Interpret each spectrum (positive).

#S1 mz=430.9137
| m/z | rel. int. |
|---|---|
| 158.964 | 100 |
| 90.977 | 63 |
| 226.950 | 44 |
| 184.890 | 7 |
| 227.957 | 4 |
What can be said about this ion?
Likely inorganic or metal-containing ion. Elutes at 13.2 min.

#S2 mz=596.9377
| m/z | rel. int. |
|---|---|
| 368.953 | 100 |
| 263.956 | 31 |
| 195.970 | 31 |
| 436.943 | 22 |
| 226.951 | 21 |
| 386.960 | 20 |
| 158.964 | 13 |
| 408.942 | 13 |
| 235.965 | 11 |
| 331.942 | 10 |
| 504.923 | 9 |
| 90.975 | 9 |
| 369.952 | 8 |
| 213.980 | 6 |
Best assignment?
Likely inorganic or metal-containing ion. Elutes at 12.9 min.

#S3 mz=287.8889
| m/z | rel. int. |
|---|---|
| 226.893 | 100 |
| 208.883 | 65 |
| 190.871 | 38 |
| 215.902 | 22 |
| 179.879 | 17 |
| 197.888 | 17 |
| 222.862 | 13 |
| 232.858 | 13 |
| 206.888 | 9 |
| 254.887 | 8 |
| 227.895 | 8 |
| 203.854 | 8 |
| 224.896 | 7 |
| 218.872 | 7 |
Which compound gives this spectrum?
Likely inorganic or metal-containing ion. Elutes at 13.3 min.

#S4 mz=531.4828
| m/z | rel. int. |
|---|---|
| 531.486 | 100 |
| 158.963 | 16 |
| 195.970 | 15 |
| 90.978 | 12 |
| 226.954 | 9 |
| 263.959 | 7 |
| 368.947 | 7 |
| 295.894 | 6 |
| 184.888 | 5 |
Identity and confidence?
Ion formula probably C32H64N2NaO2+. This ion alone may not settle the call. Elutes at 11.1 min.

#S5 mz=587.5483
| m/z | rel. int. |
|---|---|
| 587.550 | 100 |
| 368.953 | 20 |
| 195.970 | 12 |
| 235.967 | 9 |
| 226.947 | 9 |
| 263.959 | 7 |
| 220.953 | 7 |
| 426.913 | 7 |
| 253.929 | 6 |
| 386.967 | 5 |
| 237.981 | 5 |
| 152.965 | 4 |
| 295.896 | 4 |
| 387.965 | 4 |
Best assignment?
Likely inorganic or metal-containing ion. Elutes at 13.1 min.

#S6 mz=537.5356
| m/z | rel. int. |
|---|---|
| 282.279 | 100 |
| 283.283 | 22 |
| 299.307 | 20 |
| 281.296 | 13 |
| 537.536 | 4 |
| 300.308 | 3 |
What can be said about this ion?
Tentatively N-[2-(hexadecanoylamino)ethyl]hexadecanamide, CCCCCCCCCCCCCCCC(=O)NCCNC(=O)CCCCCCCCCCCCCCC or a related isomer (C34H68N2O2, [M+H]+). Likely class: Fatty Acyls. Elutes at 12.0 min.
Candidates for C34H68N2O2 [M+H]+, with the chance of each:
  N-[2-(hexadecanoylamino)ethyl]hexadecanamide, CCCCCCCCCCCCCCCC(=O)NCCNC(=O)CCCCCCCCCCCCCCC (0.68)
  none of these (0.32)

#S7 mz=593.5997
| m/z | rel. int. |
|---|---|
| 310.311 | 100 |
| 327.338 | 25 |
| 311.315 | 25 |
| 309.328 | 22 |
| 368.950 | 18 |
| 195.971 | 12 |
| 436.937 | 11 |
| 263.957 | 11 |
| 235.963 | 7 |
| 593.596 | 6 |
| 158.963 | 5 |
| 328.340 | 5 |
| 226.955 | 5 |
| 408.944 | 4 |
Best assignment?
Tentatively CCCCCCCCCCCCCCCCCC(=O)NCCNC(=O)CCCCCCCCCCCCCCCCC or a related isomer (C38H76N2O2, [M+H]+). This scan alone may not settle the call. Elutes at 11.9 min.
Candidates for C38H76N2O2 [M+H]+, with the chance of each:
  CCCCCCCCCCCCCCCCCC(=O)NCCNC(=O)CCCCCCCCCCCCCCCCC (0.69)
  none of these (0.31)

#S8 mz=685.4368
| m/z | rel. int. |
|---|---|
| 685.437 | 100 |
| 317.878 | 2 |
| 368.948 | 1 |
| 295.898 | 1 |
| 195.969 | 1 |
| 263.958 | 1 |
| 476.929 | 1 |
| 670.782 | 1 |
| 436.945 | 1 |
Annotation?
Ion formula C42H63NaO4P+; adduct and structure open. This ion alone may not settle the call. Elutes at 11.7 min.

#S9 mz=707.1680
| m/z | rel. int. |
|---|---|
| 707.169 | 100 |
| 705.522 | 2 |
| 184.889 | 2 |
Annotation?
Likely siloxane background ion. This scan alone may not settle the call. Elutes at 10.0 min.

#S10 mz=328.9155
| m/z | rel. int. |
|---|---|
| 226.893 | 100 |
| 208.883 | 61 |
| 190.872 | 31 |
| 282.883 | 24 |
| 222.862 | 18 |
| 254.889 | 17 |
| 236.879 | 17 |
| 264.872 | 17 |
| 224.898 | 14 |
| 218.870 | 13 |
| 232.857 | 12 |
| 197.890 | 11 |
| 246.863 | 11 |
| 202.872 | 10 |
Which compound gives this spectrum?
Likely inorganic or metal-containing ion. Elutes at 13.4 min.

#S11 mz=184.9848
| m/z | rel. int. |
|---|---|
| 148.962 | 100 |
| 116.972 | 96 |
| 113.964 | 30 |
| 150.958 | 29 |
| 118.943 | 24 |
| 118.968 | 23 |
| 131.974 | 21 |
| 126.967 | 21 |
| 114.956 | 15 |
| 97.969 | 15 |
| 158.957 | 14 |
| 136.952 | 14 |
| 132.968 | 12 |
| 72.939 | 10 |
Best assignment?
Likely inorganic or metal-containing ion. Elutes at 13.3 min.

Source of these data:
Instrument: maXis
Study design: Untargeted LC-MS/MS metabolomics of commercial tea products (green, black, white, oolong, pu'er, matcha), comparing tea brewed in hot water for different times with ethanol-extracted dry tea leaves. Designed as a food metabolomics class project.
Run type: blank
Method: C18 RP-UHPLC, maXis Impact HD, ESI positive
Title: Sytem wide MS class 2018 Food group 5 tea
Accession: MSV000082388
